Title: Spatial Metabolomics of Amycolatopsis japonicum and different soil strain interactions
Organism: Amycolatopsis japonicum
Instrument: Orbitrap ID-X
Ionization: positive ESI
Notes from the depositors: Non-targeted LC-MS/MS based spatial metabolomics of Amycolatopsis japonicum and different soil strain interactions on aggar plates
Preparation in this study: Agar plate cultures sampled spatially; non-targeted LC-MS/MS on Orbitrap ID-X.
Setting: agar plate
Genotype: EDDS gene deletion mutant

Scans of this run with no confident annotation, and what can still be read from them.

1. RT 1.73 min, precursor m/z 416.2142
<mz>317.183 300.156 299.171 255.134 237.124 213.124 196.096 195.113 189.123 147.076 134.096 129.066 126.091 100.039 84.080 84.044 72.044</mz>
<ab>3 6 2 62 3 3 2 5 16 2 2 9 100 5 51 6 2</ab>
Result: Ion formula probably C17H30N5O7+. Another ion of the same compound would help confirm this. Estimated probability 0.64.
Peaks:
  m/z 84.044 C4H6NO+
  m/z 84.080 C5H10N+
  m/z 100.039 C4H6NO2+
  m/z 126.091 C7H12NO+
  m/z 129.066 C5H9N2O2+
  m/z 189.123 C8H17N2O3+
  m/z 195.113 C10H15N2O2+
  m/z 255.134 C12H19N2O4+
  m/z 300.156 C13H22N3O5+

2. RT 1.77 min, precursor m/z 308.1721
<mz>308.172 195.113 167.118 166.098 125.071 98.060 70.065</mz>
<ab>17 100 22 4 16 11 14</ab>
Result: Likely formula C14H21N5O3 ([M+H]+, ion C14H22N5O3+). Estimated probability 0.76.
Peaks:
  m/z 70.065 C4H8N+
  m/z 98.060 C5H8NO+
  m/z 125.071 C6H9N2O+
  m/z 167.118 C9H15N2O+
  m/z 195.113 C10H15N2O2+
  m/z 308.172 C14H22N5O3+ (precursor)

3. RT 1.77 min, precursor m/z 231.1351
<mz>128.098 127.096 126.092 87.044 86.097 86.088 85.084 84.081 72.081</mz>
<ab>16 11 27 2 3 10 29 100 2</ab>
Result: [M+H]+ of C10H18N2O4, probably N,N'-Diacetyl-lysine, CC(=O)NCCCCC(NC(C)=O)C(=O)O. Estimated probability 0.75.
Peaks:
  m/z 84.081 C5H10N+
  m/z 126.092 C7H12NO+
Chance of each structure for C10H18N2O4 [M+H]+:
  75% N,N'-Diacetyl-lysine, CC(=O)NCCCCC(NC(C)=O)C(=O)O
  25% none of these

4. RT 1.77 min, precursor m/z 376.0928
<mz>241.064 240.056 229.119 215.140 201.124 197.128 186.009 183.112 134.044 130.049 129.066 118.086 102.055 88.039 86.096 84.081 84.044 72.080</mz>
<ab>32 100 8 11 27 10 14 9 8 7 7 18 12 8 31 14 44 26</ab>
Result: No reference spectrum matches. No formula scored well. By mass alone: 130.049 C5H8NO3+, 129.066 C5H9N2O2+, 118.086 C5H12NO2+, 102.055 C4H8NO2+, 88.039 C3H6NO2+, 86.096 C5H12N+, 84.081 C5H10N+, 84.044 C4H6NO+, 72.080 C4H10N+. Often a marker: 86.096 (leucine or isoleucine immonium), 84.044 (glutamate or glutamine fragment); isomers are possible.

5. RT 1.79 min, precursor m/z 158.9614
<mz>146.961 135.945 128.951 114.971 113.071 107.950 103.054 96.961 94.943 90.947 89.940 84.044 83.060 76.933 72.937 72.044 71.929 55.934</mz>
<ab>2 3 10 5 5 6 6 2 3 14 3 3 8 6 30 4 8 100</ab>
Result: Reads as inorganic or metal-containing ion. Estimated probability 0.80.

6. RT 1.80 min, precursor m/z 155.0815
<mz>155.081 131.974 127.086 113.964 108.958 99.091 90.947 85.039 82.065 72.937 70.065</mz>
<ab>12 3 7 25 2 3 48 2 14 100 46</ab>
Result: Ion formula probably C7H11N2O2+. Some main peaks are unassigned, so the spectrum may be mixed.

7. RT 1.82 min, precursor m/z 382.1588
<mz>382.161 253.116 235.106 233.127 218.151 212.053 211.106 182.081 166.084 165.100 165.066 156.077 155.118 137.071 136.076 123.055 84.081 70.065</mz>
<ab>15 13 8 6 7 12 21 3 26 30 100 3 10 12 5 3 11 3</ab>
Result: Likely formula C15H25N3O7 ([M+Na]+, ion C15H25N3NaO7+). A better scan would help confirm this. Estimated probability 0.93.
Peaks:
  m/z 84.081 C5H10N+
  m/z 136.076 C8H10NO+
  m/z 137.071 C7H9N2O+
  m/z 155.118 C8H15N2O+
  m/z 165.066 C8H9N2O2+
  m/z 165.100 C7H14N2NaO+
  m/z 166.084 C7H13NNaO2+
  m/z 211.106 C8H16N2NaO3+
  m/z 212.053 C7H11NNaO5+
  m/z 218.151 C12H21NNaO+
  m/z 253.116 C10H18N2NaO4+
  m/z 382.161 C15H25N3NaO7+ (precursor)
Chance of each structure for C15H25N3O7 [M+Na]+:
  14% CC(=O)NCCCCC(NC(C)=O)C(=O)NC(CCC(=O)O)C(=O)O (in silico)
  86% none of these

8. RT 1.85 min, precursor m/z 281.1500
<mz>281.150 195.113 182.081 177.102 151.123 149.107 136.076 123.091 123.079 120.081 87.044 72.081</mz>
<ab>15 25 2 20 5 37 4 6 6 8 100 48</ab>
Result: Likely Val-Tyr, CC(C)C(N)C(=O)NC(Cc1ccc(O)cc1)C(=O)O or a close isomer (C14H20N2O4, [M+H]+). A better scan would help confirm this. Estimated probability 0.71.
Peaks:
  m/z 72.081 C4H10N+
  m/z 87.044 C4H7O2+
  m/z 120.081 C8H10N+
  m/z 123.091 C7H11N2+
  m/z 149.107 C9H13N2+
  m/z 151.123 C9H15N2+
  m/z 177.102 C10H13N2O+
  m/z 195.113 C10H15N2O2+ loss of C4H6O2
  m/z 281.150 C14H21N2O4+ (precursor)
Chance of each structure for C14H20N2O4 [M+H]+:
  46% Val-Tyr, CC(C)C(N)C(=O)NC(Cc1ccc(O)cc1)C(=O)O
  3% CCCC(N)C(=O)NC(Cc1ccc(O)cc1)C(=O)O
  51% none of these
